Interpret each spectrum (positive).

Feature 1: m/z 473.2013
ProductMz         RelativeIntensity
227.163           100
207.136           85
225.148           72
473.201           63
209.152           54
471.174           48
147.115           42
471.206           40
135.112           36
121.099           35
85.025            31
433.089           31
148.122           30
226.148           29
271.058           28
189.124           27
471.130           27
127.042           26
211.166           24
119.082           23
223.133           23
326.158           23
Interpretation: Best ion formula, uncertain: C22H33O11+. This scan alone may not settle the call. Some main peaks are unassigned, so the spectrum may be mixed. tR 2.3 min.

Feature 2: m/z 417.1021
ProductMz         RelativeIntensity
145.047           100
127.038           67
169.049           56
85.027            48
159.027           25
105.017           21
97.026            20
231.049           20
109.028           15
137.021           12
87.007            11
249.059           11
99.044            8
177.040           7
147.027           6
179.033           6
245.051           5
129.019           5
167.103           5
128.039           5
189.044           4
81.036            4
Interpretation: Ion C17H21O12+, likely [M+H]+ of C17H20O12; structure open. Confidence 0.97. tR 2.4 min.
Annotated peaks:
  249.059: C9H13O8+
  245.051: C6H13O10+
  231.049: C9H11O7+
  179.033: C9H7O4+
  177.040: C6H9O6+
  169.049: C8H9O4+
  159.027: C6H7O5+
  129.019: C5H5O4+
  127.038: C6H7O3+
  109.028: C6H5O2+
  105.017: C3H5O4+
  99.044: C5H7O2+
  87.007: C3H3O3+
  85.027: C4H5O2+

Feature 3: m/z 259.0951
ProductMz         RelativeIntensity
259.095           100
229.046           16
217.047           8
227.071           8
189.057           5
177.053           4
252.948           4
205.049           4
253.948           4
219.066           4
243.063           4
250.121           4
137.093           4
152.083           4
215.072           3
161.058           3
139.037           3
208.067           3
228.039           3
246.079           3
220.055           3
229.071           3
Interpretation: Ion formula C15H15O4+; adduct and structure open. This scan alone may not settle the call. tR 2.1 min.

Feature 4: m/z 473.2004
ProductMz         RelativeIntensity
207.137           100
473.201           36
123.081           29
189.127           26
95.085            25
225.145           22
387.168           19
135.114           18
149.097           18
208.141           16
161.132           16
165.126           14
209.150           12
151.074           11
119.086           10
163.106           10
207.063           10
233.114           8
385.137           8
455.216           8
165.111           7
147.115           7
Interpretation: Best ion formula, uncertain: C22H33O11+. Confidence 0.76. tR 2.3 min.
Annotated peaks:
  473.201: C22H33O11+ precursor
  387.168: C18H27O9+
  207.137: C13H19O2+
  207.063: C11H11O4+
  189.127: C13H17O+
  165.126: C11H17O+
  165.111: C7H17O4+
  161.132: C12H17+
  151.074: C9H11O2+
  149.097: C10H13O+
  123.081: C8H11O+
  119.086: C9H11+
  95.085: C7H11+

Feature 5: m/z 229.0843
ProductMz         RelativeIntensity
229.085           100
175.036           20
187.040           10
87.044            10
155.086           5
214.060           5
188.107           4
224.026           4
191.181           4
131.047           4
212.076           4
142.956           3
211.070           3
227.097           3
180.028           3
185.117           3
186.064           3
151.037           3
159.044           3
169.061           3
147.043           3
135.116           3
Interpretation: Best ion formula, uncertain: C14H13O3+. tR 2.3 min.

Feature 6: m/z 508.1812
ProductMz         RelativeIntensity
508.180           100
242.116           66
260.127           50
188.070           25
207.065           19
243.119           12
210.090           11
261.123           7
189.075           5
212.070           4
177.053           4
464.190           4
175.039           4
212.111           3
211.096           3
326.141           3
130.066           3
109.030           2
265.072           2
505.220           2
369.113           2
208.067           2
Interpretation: Ion C24H30NO11+, likely [M+H]+ of C24H29NO11; structure open. Likely class: Quinolines and derivatives. Confidence 0.89. tR 2.1 min.
Annotated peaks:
  508.180: C24H30NO11+ precursor
  464.190: C23H30NO9+
  260.127: C15H18NO3+
  242.116: C15H16NO2+
  212.111: C7H18NO6+
  212.070: C13H10NO2+
  210.090: C14H12NO+
  207.065: C11H11O4+
  188.070: C11H10NO2+
  177.053: C10H9O3+
  175.039: C10H7O3+

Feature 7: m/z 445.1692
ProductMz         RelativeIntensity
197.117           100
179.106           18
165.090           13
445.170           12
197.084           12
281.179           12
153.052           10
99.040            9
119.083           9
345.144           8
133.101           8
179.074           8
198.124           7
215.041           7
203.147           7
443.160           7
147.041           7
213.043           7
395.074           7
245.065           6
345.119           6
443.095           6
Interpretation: Ion C20H29O11+, likely [M+H]+ of C20H28O11; structure open. This scan alone may not settle the call. Confidence 0.75. tR 2.2 min.
Annotated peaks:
  445.170: C20H29O11+ precursor
  345.119: C15H21O9+
  245.065: C10H13O7+
  215.041: C5H11O9+
  197.117: C11H17O3+
  179.106: C11H15O2+
  165.090: C10H13O2+
  133.101: C10H13+

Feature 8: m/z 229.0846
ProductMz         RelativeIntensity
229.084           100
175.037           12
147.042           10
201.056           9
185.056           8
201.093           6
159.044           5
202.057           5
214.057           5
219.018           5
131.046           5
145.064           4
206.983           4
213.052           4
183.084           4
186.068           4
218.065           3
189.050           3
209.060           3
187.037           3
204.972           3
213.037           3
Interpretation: Best ion formula, uncertain: C14H13O3+. tR 1.9 min.

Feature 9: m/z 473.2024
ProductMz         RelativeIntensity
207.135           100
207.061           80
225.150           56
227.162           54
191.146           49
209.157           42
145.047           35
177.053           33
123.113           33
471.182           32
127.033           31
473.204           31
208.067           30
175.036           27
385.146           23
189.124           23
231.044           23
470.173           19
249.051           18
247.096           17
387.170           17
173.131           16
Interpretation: Best ion formula, uncertain: C22H33O11+. This scan alone may not settle the call. Some main peaks are unassigned, so the spectrum may be mixed. tR 2.2 min.

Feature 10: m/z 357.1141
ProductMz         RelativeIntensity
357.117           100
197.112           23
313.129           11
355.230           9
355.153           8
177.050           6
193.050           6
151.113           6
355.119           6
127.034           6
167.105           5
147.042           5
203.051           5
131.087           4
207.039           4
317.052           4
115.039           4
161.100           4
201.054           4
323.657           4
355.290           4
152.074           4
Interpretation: Ion formula C14H22NaO9+; adduct and structure open. This scan alone may not settle the call. tR 2.0 min.

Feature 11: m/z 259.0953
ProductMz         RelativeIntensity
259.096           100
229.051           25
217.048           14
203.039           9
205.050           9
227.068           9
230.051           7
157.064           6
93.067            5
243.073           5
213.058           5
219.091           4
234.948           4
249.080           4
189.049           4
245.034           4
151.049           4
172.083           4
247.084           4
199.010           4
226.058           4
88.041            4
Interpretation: Best ion formula, uncertain: C15H15O4+. tR 2.1 min.

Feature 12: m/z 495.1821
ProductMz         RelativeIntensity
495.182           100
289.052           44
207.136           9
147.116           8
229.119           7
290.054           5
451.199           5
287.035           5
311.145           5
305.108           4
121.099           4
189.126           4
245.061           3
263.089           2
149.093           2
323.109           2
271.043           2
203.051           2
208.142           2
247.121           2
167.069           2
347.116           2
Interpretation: Ion C22H32NaO11+, likely [M+Na]+ of C22H32O11; structure open. This scan alone may not settle the call. Confidence 0.90. tR 2.2 min.
Annotated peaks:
  495.182: C22H32NaO11+ precursor
  323.109: C14H20NaO7+
  311.145: C14H24NaO6+
  305.108: C9H21O11+
  289.052: C9H14NaO9+
  287.035: C9H12NaO9+
  229.119: C13H18NaO2+
  207.136: C11H20NaO2+
  203.051: C6H12NaO6+
  167.069: C9H11O3+
  149.093: C8H14NaO+
  147.116: C11H15+

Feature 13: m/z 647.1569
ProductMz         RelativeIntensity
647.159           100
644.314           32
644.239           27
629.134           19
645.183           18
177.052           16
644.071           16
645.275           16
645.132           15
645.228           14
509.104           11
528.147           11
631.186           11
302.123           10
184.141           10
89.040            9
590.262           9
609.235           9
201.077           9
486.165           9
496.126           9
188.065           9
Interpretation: Best ion formula, uncertain: C28H32NaO16+. This scan alone may not settle the call. tR 2.0 min.

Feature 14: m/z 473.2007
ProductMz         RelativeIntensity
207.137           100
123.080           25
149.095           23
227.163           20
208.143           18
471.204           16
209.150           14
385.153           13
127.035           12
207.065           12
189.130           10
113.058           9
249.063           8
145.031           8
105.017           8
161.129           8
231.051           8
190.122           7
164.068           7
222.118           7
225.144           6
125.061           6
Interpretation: Best ion formula, uncertain: C22H33O11+. This scan alone may not settle the call. Confidence 0.82. tR 2.3 min.
Annotated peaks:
  231.051: C9H11O7+
  227.163: C13H23O3+
  207.137: C13H19O2+
  207.065: C11H11O4+
  149.095: C10H13O+
  123.080: C8H11O+
  105.017: C3H5O4+

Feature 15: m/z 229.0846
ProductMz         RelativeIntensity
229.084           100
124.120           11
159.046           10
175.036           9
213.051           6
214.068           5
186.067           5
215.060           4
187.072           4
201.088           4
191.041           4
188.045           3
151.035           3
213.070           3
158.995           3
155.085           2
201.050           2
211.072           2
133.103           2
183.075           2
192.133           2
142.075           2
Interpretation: Ion formula C14H13O3+; adduct and structure open. This scan alone may not settle the call. tR 2.3 min.

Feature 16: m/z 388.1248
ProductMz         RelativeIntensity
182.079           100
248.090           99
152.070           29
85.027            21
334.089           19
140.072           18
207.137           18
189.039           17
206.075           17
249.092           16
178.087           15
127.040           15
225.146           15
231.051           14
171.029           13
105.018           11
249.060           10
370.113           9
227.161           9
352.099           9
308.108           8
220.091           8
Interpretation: Ion C16H22NO10+, likely [M+H]+ of C16H21NO10; structure open. Confidence 0.76. tR 2.1 min.
Annotated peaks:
  370.113: C16H20NO9+
  352.099: C16H18NO8+
  249.060: C9H13O8+
  248.090: C13H14NO4+
  231.051: C9H11O7+
  207.137: C13H19O2+
  189.039: C7H9O6+
  178.087: C10H12NO2+
  171.029: C7H7O5+
  152.070: C8H10NO2+
  127.040: C6H7O3+
  105.018: C3H5O4+
  85.027: C4H5O2+

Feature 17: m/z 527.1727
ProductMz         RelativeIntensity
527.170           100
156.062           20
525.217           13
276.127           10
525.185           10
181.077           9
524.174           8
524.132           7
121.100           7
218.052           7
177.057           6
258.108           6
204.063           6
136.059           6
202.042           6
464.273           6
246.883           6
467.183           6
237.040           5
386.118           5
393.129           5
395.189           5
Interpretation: Ion formula C22H32NaO13+; adduct and structure open. This ion alone may not settle the call. tR 2.1 min.

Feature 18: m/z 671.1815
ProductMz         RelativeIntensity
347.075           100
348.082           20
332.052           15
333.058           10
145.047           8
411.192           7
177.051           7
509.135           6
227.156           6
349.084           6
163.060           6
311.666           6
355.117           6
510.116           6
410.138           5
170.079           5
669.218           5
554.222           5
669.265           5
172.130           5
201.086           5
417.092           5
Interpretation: Ion C29H35O18+, likely [M+H]+ of C29H34O18; structure open. Likely class: Flavonoids. Confidence 0.82. tR 2.3 min.
Annotated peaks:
  355.117: C20H19O6+
  347.075: C17H15O8+
  333.058: C16H13O8+
  163.060: C6H11O5+

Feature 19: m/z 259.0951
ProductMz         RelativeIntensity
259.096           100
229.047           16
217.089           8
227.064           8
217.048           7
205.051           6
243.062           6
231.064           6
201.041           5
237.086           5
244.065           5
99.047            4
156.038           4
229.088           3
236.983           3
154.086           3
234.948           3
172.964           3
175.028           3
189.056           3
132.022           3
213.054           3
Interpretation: Ion formula C15H15O4+; adduct and structure open. This scan alone may not settle the call. tR 2.0 min.

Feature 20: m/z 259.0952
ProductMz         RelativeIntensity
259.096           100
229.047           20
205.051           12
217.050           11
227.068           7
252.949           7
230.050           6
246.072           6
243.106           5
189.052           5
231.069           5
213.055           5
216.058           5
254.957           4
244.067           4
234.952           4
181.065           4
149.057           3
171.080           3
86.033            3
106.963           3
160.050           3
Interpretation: Ion formula C15H15O4+; adduct and structure open. This scan alone may not settle the call. tR 2.1 min.

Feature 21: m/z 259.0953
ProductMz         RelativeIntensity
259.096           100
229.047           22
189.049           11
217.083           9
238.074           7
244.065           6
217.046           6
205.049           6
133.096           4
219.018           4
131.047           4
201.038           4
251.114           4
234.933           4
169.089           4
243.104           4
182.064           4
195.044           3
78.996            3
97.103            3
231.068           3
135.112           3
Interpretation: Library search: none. Formula: undetermined. Precursor loses C2H2O to 217.083. By mass alone: 135.112 C5H15N2O2+, 133.096 C5H13N2O2+. tR 2.1 min.

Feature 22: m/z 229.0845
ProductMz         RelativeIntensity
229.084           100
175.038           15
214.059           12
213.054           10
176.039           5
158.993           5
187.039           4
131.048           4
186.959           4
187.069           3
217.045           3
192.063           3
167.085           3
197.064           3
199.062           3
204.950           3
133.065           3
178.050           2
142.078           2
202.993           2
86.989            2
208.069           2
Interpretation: Best ion formula, uncertain: C14H13O3+. tR 1.9 min.

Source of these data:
Organism or sample type: Citrus sinensis
Acquired on: maXis 4G
Preparation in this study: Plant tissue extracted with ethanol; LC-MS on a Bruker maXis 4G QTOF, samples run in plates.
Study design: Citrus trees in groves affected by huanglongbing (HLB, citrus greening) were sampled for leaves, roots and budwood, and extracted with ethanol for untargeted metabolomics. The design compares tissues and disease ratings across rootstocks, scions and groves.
Material: Leaf
Strain: Temple
Hlb disease rating: 4
Genotype: rootstock: Cleopatra Mandarin
Dataset: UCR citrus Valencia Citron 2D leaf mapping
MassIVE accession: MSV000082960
